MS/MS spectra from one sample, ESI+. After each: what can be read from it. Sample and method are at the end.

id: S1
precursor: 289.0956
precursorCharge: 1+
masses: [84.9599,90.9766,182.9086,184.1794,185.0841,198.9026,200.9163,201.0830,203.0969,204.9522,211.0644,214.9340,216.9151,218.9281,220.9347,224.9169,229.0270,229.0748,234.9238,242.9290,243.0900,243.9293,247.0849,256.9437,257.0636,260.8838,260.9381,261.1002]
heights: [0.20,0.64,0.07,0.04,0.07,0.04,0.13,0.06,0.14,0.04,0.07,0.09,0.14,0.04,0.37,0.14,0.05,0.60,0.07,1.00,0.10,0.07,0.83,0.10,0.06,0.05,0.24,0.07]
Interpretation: Neutral losses: C2H2O to 247.0849, C2H4O2 to 229.0748. No formula scored well. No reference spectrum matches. Eluted at 10.0 min.

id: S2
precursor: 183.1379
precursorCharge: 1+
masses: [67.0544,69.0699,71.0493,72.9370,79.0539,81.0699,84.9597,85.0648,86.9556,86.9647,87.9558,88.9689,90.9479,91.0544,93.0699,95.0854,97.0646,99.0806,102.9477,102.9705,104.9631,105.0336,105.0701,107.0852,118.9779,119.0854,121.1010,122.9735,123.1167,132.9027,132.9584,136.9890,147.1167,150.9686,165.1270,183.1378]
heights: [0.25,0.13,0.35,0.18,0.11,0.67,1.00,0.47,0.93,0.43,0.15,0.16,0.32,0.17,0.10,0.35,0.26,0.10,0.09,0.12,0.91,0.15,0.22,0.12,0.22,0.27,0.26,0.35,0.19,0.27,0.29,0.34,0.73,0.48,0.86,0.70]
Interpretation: Ion C11H19O2+, likely [M+H]+ of C11H18O2; structure open. Eluted at 9.9 min.

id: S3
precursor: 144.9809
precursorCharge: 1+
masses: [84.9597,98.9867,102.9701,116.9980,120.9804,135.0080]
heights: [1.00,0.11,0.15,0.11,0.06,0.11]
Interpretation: Likely inorganic or metal-containing ion. Eluted at 9.9 min.

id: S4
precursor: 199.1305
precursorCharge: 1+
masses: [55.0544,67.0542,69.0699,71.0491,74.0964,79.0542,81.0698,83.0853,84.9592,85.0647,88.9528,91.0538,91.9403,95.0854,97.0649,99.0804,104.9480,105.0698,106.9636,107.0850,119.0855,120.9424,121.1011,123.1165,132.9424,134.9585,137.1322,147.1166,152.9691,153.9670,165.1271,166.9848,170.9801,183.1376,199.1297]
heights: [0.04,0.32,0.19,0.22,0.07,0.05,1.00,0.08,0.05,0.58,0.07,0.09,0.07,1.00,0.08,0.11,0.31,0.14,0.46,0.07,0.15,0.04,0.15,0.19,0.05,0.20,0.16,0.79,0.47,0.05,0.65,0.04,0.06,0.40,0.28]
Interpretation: Likely inorganic or metal-containing ion. This scan alone may not settle the call. Eluted at 9.9 min.

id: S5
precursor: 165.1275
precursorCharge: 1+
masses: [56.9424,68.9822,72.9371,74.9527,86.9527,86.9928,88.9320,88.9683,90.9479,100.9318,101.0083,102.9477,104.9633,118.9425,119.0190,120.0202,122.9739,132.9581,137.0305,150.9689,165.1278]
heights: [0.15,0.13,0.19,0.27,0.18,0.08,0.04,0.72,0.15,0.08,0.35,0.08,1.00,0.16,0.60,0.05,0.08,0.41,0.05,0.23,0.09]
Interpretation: Ion formula probably C11H17O+. This ion alone may not settle the call. Much of the strong signal is not assigned to this ion. Eluted at 9.9 min.

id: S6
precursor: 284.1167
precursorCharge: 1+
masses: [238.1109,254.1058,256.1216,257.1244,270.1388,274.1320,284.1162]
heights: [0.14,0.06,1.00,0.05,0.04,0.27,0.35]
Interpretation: Probably not a sample metabolite as such: calcium adduct ion, CaC12H22NO4+. Eluted at 9.9 min.

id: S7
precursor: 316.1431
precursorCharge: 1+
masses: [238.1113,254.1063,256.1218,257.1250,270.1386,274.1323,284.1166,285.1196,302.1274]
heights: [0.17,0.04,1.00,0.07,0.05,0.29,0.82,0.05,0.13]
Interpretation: Likely metal adduct ion. Eluted at 9.9 min.

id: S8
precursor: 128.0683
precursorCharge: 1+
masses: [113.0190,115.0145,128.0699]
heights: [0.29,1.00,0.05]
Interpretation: Composition C4H11NNaO2+; not identified further. This ion alone may not settle the call. Much of the strong signal is not assigned to this ion. Eluted at 10.0 min.

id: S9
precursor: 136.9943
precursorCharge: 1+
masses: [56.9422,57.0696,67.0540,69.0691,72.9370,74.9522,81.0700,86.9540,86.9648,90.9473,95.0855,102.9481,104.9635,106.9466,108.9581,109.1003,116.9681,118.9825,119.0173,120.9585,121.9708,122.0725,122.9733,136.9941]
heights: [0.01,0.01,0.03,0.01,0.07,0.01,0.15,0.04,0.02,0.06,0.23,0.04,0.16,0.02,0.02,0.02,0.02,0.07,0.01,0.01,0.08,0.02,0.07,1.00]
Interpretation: Likely inorganic or metal-containing ion. Eluted at 9.9 min.

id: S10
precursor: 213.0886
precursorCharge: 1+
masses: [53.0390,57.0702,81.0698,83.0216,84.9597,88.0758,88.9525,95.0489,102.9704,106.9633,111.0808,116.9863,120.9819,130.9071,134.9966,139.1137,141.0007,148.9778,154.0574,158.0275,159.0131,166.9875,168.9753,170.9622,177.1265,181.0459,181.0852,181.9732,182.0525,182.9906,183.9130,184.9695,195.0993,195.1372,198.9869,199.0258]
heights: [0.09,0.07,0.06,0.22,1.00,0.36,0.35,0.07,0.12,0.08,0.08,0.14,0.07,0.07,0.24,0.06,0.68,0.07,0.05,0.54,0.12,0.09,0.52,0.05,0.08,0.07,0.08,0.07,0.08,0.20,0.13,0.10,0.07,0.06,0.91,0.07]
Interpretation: No formula scored well. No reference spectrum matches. Eluted at 9.9 min.

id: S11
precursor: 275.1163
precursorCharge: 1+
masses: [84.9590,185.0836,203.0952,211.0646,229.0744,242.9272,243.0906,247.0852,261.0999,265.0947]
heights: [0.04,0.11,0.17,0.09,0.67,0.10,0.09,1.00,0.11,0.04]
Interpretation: Probably not a sample metabolite as such: calcium adduct ion, CaC11H23O5+. Eluted at 9.9 min.

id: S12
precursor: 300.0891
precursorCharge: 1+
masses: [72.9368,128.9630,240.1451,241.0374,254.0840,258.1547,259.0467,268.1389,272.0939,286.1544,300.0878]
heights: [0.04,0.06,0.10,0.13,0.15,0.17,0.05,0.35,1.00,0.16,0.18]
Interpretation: Probably not a sample metabolite as such: iron adduct ion, FeC12H22NO4+. Eluted at 9.9 min.

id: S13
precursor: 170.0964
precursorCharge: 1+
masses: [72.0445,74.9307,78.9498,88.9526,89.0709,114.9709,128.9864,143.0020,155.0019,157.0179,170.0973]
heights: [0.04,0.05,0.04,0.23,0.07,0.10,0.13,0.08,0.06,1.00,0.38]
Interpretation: Ion formula probably C12H12N+. Much of the strong signal is not assigned to this ion. Eluted at 10.0 min.

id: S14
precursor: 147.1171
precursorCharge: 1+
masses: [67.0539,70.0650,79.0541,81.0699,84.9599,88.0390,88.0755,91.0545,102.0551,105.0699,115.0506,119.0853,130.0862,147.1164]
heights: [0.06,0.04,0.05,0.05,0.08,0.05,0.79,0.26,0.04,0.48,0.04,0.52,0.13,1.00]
ann: ["C5H7+ loss of C6H8",null,"C6H7+ loss of C5H8","C6H9+ loss of C5H6",null,null,null,"C7H7+ loss of C4H8",null,"C8H9+ loss of C3H6",null,"C9H11+ loss of C2H4",null,"C11H15+ precursor"]
Interpretation: Composition C11H15+; not identified further. May be an in-source fragment. Eluted at 9.9 min.

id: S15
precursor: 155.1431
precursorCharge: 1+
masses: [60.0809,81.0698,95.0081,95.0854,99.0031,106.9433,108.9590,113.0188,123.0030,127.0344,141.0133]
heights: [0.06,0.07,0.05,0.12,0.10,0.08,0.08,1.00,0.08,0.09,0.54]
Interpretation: Ion C10H19O+, likely [M+H]+ of C10H18O; structure open. Much of the strong signal is not assigned to this ion. Eluted at 9.9 min.

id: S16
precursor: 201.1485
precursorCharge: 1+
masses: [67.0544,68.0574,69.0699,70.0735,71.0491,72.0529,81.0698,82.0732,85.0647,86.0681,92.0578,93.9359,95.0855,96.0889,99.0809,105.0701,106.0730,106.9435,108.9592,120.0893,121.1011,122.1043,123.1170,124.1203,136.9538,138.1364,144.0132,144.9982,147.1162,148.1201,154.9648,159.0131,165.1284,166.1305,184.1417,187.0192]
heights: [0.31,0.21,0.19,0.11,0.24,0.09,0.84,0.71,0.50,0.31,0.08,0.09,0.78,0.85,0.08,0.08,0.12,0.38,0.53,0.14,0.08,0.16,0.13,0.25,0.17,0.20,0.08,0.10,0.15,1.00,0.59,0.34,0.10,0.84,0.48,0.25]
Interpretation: Ion formula probably C11H21O3+. Much of the strong signal is not assigned to this ion. Eluted at 9.9 min.

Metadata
Species: Mus musculus
MS platform: Q Exactive HF
Run details: material: pancreatic islets
Title: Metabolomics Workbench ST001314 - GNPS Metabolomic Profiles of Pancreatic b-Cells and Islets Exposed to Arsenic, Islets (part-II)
